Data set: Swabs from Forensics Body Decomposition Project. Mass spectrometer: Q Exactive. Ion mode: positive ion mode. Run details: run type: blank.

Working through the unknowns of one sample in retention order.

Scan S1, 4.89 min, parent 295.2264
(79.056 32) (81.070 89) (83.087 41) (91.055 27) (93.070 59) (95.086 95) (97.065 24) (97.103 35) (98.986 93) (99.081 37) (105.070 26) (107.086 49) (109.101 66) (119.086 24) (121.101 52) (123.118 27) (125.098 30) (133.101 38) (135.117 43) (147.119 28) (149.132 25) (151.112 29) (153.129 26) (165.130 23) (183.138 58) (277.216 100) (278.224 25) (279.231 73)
Neutral losses: H2O to 277.216. Low-mass fragments fit 133.101 C10H13+, 125.098 C8H13O+, 123.118 C9H15+, 121.101 C9H13+, 119.086 C9H11+, 109.101 C8H13+, 107.086 C8H11+, 105.070 C8H9+, 97.103 C7H13+, 95.086 C7H11+, 93.070 C7H9+, 91.055 C7H7+, 83.087 C6H11+, 81.070 C6H9+, 79.056 C6H7+. No formula scored well. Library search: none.

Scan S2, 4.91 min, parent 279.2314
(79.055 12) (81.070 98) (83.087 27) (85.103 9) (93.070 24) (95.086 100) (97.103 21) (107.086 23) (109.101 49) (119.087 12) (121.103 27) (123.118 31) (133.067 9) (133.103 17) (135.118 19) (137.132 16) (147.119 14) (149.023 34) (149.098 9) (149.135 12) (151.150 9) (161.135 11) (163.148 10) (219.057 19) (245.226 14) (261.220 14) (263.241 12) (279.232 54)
Probably FA 18:3, C18H30O2, as [M+H]+. Estimated probability 0.80.
Annotated peaks: 279.232 C18H31O2+ precursor | 261.220 C18H29O+ | 163.148 C12H19+ | 137.132 C10H17+ | 135.118 C10H15+ | 123.118 C9H15+ | 121.103 C9H13+ | 109.101 C8H13+ | 107.086 C8H11+ | 97.103 C7H13+ | 95.086 C7H11+ | 93.070 C7H9+ | 85.103 C6H13+ | 83.087 C6H11+ | 81.070 C6H9+ | 79.055 C6H7+

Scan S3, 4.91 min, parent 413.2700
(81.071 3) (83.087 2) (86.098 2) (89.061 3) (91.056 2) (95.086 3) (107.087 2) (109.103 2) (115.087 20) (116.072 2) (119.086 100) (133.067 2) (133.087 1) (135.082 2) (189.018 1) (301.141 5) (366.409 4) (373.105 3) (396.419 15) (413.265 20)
Low-mass fragments fit 119.086 C9H11+, 115.087 C5H11N2O+. No formula scored well. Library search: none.

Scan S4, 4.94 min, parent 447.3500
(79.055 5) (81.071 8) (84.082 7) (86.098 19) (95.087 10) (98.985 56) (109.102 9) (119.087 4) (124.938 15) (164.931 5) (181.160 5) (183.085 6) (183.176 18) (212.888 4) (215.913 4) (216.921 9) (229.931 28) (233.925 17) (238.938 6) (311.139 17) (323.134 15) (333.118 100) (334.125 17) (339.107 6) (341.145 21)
Low-mass fragments fit 109.102 C8H13+, 95.087 C7H11+, 86.098 C5H12N+, 84.082 C5H10N+, 81.071 C6H9+. No formula scored well. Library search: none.

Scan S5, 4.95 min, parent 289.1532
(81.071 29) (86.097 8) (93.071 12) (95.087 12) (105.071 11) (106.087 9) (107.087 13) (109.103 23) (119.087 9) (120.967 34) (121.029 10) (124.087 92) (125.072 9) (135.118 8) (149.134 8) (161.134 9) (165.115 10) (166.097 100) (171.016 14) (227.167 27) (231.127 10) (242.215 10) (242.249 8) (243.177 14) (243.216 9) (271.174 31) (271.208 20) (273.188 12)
Tentative composition C16H21N2O3+. This spectrum alone may not be enough to confirm it.

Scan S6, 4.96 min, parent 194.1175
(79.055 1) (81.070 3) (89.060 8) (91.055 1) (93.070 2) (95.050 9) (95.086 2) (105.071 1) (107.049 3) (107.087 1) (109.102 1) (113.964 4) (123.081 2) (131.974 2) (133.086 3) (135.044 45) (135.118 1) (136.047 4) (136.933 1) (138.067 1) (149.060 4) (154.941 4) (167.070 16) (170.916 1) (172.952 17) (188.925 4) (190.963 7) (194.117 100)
Tentative composition C11H16NO2+. Estimated probability 0.87.
Annotated peaks: 194.117 C11H16NO2+ precursor | 149.060 C9H9O2+ | 135.044 C8H7O2+ | 123.081 C8H11O+ | 107.049 C7H7O+ | 95.086 C7H11+ | 95.050 C6H7O+ | 93.070 C7H9+ | 81.070 C6H9+

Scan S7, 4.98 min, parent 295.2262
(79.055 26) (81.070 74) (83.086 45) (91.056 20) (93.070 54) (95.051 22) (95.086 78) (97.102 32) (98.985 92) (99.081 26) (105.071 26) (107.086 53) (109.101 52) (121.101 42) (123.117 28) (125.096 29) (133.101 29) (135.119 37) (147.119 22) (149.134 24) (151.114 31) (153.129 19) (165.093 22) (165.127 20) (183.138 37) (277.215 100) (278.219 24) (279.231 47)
Neutral losses: H2O to 277.215. Low-mass fragments fit 135.119 C10H15+, 133.101 C10H13+, 123.117 C9H15+, 121.101 C9H13+, 109.101 C8H13+, 107.086 C8H11+, 105.071 C8H9+, 97.102 C7H13+, 95.086 C7H11+, 95.051 C6H7O+, 93.070 C7H9+, 91.056 C7H7+, 83.086 C6H11+, 81.070 C6H9+, 79.055 C6H7+. No formula scored well. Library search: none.

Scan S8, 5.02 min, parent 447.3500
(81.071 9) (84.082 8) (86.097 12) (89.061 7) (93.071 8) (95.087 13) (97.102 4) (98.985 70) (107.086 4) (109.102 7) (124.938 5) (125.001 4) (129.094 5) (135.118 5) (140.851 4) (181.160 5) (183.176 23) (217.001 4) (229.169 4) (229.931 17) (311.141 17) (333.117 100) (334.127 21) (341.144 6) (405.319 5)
Low-mass fragments fit 135.118 C10H15+, 109.102 C8H13+, 95.087 C7H11+, 93.071 C7H9+, 89.061 C4H9O2+, 86.097 C5H12N+, 84.082 C5H10N+, 81.071 C6H9+. No formula scored well. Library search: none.

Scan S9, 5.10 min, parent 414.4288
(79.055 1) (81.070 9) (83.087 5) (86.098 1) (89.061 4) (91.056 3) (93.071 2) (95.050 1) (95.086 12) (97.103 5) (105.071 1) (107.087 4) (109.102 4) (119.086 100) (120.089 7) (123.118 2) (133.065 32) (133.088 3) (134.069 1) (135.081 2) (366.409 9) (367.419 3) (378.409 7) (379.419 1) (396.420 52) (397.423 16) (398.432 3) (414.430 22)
Ion C26H56NO2+, likely [M+H]+ of C26H55NO2; structure open.

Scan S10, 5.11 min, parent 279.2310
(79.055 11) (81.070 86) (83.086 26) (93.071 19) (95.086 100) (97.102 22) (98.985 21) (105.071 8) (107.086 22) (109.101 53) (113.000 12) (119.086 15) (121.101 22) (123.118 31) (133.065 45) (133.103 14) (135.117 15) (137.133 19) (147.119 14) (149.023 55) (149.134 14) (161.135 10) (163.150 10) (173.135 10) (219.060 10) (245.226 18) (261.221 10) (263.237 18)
Probably FA 18:3, C18H30O2, as [M+H]+. Estimated probability 0.79.
Annotated peaks: 261.221 C18H29O+ | 137.133 C10H17+ | 135.117 C10H15+ | 133.065 C9H9O+ | 123.118 C9H15+ | 121.101 C9H13+ | 119.086 C9H11+ | 109.101 C8H13+ | 107.086 C8H11+ | 105.071 C8H9+ | 97.102 C7H13+ | 95.086 C7H11+ | 93.071 C7H9+ | 83.086 C6H11+ | 81.070 C6H9+ | 79.055 C6H7+

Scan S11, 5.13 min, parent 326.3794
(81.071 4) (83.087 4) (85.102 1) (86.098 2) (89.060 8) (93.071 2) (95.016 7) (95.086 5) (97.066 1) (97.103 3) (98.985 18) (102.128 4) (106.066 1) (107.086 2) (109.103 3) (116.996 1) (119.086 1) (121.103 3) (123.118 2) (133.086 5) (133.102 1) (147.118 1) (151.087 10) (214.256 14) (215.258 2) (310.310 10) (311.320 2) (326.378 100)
Tentative composition C22H48N+. A better scan would help confirm this.

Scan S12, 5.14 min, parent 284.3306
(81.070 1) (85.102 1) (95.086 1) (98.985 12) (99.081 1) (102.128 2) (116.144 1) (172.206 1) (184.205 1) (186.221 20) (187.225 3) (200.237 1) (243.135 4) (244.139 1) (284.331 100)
Tentative composition C19H42N+. Estimated probability 0.77.
Annotated peaks: 284.331 C19H42N+ precursor | 186.221 C12H28N+ | 102.128 C6H16N+

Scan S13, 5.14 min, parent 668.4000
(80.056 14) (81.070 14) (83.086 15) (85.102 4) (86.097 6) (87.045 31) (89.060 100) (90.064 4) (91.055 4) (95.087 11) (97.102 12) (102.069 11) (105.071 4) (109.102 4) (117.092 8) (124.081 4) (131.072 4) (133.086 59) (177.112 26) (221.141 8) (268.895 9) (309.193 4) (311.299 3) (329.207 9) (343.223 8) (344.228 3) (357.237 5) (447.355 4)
Low-mass fragments fit 117.092 C6H13O2+, 97.102 C7H13+, 95.087 C7H11+, 89.060 C4H9O2+, 87.045 C4H7O2+, 86.097 C5H12N+, 83.086 C6H11+, 81.070 C6H9+. No formula scored well. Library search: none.

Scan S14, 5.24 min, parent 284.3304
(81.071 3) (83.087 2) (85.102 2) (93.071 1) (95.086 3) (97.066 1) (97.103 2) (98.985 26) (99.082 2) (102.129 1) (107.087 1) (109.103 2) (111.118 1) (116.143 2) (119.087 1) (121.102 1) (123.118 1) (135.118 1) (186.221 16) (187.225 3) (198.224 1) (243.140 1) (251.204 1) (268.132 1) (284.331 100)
Tentative composition C19H42N+.

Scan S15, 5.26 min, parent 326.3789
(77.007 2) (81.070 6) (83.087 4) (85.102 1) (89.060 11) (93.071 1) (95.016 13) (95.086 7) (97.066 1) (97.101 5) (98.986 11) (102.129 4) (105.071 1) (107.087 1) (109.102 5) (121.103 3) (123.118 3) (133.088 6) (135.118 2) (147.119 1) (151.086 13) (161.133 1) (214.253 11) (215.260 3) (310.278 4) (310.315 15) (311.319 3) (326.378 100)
Tentative composition C22H48N+. A better scan would help confirm this.

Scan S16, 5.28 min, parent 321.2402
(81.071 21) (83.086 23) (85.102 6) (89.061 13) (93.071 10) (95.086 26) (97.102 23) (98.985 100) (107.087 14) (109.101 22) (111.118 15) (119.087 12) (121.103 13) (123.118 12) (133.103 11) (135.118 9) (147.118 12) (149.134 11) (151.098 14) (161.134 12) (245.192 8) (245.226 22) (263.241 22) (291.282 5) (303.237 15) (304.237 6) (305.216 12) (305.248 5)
Tentative composition C20H33O3+. Estimated probability 0.66.
Annotated peaks: 245.226 C18H29+ | 245.192 C17H25O+ | 161.134 C12H17+ | 149.134 C11H17+ | 147.118 C11H15+ | 135.118 C10H15+ | 133.103 C10H13+ | 123.118 C9H15+ | 121.103 C9H13+ | 119.087 C9H11+ | 111.118 C8H15+ | 109.101 C8H13+ | 107.087 C8H11+ | 97.102 C7H13+ | 95.086 C7H11+ | 93.071 C7H9+ | 85.102 C6H13+ | 83.086 C6H11+ | 81.071 C6H9+

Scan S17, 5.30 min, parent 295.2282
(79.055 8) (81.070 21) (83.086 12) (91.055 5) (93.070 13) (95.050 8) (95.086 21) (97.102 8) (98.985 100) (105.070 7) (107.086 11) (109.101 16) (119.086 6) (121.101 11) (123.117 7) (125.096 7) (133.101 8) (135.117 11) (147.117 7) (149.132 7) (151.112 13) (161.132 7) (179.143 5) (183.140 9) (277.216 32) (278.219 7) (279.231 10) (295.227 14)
The ion is C18H31O3+. Estimated probability 1.00.
Annotated peaks: 295.227 C18H31O3+ precursor | 277.216 C18H29O2+ | 179.143 C12H19O+ | 161.132 C12H17+ | 151.112 C10H15O+ | 149.132 C11H17+ | 147.117 C11H15+ | 135.117 C10H15+ | 133.101 C10H13+ | 125.096 C8H13O+ | 123.117 C9H15+ | 121.101 C9H13+ | 119.086 C9H11+ | 109.101 C8H13+ | 107.086 C8H11+ | 105.070 C8H9+ | 97.102 C7H13+ | 95.086 C7H11+ | 95.050 C6H7O+ | 93.070 C7H9+ | 91.055 C7H7+ | 83.086 C6H11+ | 81.070 C6H9+ | 79.055 C6H7+

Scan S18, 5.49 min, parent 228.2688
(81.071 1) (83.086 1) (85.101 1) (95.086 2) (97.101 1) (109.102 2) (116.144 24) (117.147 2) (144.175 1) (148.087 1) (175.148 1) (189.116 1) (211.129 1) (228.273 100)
Low-mass fragments fit 116.144 C7H18N+. Formula candidates: C15H34N+ (score 0.79, explains 71%). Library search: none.

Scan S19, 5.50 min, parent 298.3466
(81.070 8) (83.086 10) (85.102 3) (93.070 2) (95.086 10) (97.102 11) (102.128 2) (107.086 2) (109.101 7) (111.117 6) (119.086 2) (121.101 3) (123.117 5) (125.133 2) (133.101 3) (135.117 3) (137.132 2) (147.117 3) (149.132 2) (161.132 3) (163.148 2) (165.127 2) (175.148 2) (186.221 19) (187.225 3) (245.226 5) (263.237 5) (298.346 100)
The ion is C20H44N+. A better scan would help confirm this.
